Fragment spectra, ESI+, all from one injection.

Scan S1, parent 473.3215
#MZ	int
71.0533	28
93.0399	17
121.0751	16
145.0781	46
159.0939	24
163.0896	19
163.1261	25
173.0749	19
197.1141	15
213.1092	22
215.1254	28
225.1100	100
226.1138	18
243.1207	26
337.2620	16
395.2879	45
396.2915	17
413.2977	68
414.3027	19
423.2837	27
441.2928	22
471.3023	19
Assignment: Neutral losses: CH4O to 441.2928, C2H4O2 to 413.2977. Elutes at 4.9 min.

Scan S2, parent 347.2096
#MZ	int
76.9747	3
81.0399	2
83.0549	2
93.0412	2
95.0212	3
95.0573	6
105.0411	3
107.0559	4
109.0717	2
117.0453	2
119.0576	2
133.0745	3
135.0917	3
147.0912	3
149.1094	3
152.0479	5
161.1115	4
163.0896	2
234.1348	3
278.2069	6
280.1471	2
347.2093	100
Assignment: By mass alone: 147.0912 C9H11N2+, 135.0917 C8H11N2+. Elutes at 4.9 min.

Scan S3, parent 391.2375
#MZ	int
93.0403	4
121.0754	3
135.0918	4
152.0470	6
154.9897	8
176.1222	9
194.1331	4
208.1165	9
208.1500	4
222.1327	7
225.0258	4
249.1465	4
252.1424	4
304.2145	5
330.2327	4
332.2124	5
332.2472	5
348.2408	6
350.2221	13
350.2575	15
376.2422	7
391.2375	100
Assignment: By mass alone: 135.0918 C8H11N2+, 121.0754 C7H9N2+. Elutes at 4.9 min.

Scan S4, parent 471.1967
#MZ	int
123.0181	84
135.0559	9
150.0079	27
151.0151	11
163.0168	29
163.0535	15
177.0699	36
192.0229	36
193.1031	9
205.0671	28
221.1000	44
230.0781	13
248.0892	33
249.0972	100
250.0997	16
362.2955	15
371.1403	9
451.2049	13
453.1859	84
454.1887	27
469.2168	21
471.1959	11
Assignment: Neutral losses: H2O to 453.1859. By mass alone: 123.0181 C5H3N2O2+. Elutes at 4.9 min.

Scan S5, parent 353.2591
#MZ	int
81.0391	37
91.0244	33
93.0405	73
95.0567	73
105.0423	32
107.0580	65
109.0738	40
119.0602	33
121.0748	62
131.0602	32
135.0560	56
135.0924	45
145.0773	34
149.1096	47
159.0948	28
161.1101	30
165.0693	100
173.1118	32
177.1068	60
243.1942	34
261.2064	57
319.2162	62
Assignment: By mass alone: 131.0602 C8H7N2+, 119.0602 C7H7N2+. Elutes at 4.8 min.

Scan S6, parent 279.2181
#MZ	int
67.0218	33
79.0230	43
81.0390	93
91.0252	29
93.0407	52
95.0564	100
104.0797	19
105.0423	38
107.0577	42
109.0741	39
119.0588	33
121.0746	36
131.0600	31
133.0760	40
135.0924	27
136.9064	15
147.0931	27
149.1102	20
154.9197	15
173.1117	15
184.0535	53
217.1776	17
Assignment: By mass alone: 133.0760 C8H9N2+. Elutes at 4.9 min.

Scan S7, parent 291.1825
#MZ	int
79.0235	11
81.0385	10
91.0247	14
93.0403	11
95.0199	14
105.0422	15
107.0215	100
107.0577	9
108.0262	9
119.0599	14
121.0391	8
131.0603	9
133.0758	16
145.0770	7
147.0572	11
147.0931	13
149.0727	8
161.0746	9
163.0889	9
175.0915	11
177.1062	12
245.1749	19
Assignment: By mass alone: 133.0758 C8H9N2+, 131.0603 C8H7N2+, 119.0599 C7H7N2+. Elutes at 4.8 min.

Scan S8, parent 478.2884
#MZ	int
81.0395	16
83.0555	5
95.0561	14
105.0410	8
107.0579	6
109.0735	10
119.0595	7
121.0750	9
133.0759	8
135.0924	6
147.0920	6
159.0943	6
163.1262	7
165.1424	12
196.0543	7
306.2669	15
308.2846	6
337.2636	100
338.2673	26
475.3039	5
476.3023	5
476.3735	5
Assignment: By mass alone: 147.0920 C9H11N2+, 133.0759 C8H9N2+, 119.0595 C7H7N2+. Elutes at 4.9 min.

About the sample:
Source: Clitocybe fragrans
MS platform: impact HD
This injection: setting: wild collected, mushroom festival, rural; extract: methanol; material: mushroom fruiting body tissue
Data set: Mount Pisgah Mushrooms 2019 Samples
MassIVE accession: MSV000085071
